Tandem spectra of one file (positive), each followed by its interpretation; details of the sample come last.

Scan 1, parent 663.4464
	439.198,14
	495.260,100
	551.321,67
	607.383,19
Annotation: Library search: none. Tentative formulas, best first: C38H63O9+ 0.75. The first would be C38H62O9 as [M+H]+. Under C38H63O9+: fragment formulas: 607.383 C34H55O9+, 551.321 C30H47O9+, 495.260 C26H39O9+, 439.198 C22H31O9+. Mass differences fit C4H8 to 607.383. tR 4981 s.

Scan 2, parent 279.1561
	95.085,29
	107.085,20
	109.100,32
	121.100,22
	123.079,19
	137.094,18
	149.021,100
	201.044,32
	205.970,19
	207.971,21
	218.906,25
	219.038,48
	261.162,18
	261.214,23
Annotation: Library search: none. No confident formula. Low-mass fragments fit 121.100 C9H13+, 95.085 C7H11+. tR 4903 s.

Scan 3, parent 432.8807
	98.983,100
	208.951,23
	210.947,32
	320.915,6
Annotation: Likely inorganic or metal-containing ion. tR 4853 s.

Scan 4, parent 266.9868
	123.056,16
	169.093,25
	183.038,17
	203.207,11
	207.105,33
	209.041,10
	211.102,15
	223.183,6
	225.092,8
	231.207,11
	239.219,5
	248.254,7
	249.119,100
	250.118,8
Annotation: Likely inorganic or metal-containing ion. A better scan would help confirm this. tR 4897 s.

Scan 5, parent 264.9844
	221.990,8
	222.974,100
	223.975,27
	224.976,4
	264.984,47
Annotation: Likely inorganic or metal-containing ion. tR 4945 s.

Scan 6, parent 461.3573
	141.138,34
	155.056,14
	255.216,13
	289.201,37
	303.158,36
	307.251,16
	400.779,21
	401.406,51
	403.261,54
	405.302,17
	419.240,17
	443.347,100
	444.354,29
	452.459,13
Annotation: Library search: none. No confident formula. Mass differences fit H2O to 443.347. Low-mass fragments fit 141.138 C8H17N2+. tR 4953 s.

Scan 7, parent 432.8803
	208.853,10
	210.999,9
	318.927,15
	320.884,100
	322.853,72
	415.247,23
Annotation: Likely inorganic or metal-containing ion. tR 4975 s.

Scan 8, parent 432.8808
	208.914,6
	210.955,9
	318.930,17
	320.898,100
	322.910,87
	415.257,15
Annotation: Likely inorganic or metal-containing ion. A better scan would help confirm this. tR 4915 s.

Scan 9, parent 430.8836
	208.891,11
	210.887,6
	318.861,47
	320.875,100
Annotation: Likely inorganic or metal-containing ion. A better scan would help confirm this. tR 4884 s.

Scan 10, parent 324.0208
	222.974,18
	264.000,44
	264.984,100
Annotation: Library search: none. Tentative formulas, best first: C10H14NO7S2+ 0.27. Mass differences fit C2H4O2 to 264.000. tR 5031 s.

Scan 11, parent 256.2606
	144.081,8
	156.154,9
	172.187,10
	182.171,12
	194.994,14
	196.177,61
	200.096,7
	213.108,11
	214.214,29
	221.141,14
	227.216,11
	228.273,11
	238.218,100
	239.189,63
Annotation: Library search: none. No confident formula. Mass differences fit C3H6 to 214.214. tR 5059 s.

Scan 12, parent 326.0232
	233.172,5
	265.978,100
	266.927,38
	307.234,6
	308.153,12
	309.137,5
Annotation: Likely inorganic or metal-containing ion. A better scan would help confirm this. tR 4987 s.

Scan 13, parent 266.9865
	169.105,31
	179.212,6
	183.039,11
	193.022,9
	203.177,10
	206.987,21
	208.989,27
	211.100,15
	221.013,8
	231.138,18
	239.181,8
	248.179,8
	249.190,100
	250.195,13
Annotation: Likely inorganic or metal-containing ion. A better scan would help confirm this. tR 4958 s.

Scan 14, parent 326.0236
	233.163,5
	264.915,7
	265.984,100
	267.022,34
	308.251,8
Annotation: Likely inorganic or metal-containing ion. A better scan would help confirm this. tR 4868 s.

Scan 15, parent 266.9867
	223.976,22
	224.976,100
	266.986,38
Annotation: Likely inorganic or metal-containing ion. tR 4835 s.

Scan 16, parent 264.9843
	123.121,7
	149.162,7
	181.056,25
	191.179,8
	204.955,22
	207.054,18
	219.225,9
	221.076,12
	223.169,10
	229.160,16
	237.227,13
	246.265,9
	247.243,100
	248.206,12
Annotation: Likely inorganic or metal-containing ion. A better scan would help confirm this. tR 5006 s.

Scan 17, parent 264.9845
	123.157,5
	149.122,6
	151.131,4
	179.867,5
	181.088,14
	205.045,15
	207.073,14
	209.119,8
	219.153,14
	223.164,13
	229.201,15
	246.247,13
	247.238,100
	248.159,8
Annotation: Likely inorganic or metal-containing ion. A better scan would help confirm this. tR 5066 s.

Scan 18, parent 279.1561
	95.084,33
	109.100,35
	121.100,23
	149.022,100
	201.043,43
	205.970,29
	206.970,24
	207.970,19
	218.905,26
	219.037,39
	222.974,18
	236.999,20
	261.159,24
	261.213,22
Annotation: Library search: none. No confident formula. tR 4964 s.

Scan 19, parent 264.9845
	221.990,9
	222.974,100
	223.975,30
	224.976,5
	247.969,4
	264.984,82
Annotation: Likely inorganic or metal-containing ion. tR 4882 s.

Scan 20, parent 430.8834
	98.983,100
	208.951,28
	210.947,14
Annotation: Likely inorganic or metal-containing ion. tR 4944 s.

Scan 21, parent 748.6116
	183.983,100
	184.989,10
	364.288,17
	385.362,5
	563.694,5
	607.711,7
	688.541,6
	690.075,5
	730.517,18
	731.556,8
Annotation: Tentative composition C45H82NO7+. A better scan would help confirm this. Much of the strong signal is not assigned to this ion. tR 4844 s.

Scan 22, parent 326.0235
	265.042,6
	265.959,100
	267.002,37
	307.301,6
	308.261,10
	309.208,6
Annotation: Likely inorganic or metal-containing ion. A better scan would help confirm this. tR 4927 s.

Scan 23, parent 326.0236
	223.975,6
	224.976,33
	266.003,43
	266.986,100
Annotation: Likely inorganic or metal-containing ion. tR 5049 s.

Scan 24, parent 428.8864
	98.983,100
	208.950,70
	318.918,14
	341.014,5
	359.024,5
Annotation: Likely inorganic or metal-containing ion. tR 5077 s.

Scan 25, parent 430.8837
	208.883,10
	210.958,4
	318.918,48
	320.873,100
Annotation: Likely inorganic or metal-containing ion. tR 5068 s.

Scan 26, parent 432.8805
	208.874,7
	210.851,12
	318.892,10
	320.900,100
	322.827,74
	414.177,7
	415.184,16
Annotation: Likely inorganic or metal-containing ion. A better scan would help confirm this. tR 5035 s.

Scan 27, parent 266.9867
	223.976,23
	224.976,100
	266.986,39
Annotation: Likely inorganic or metal-containing ion. tR 5019 s.

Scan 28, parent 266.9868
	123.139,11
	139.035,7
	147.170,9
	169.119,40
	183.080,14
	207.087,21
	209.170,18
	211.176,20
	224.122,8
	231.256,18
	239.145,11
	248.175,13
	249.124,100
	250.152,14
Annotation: Likely inorganic or metal-containing ion. A better scan would help confirm this. tR 5081 s.

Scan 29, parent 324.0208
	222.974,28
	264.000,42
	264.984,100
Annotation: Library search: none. Tentative formulas, best first: C10H14NO7S2+ 0.26. Mass differences fit C2H4O2 to 264.000. tR 4906 s.

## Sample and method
Organism: Homo sapiens
Acquired on: LTQ Orbitrap Velos
Method: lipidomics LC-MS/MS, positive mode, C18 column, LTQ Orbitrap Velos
Time: 36 h
Strain: Calu-3
Extract: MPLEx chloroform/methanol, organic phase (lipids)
Treatment: pandemic H1N1 influenza virus (Cal04)
Material: cultured lung cells, lipid extract
Data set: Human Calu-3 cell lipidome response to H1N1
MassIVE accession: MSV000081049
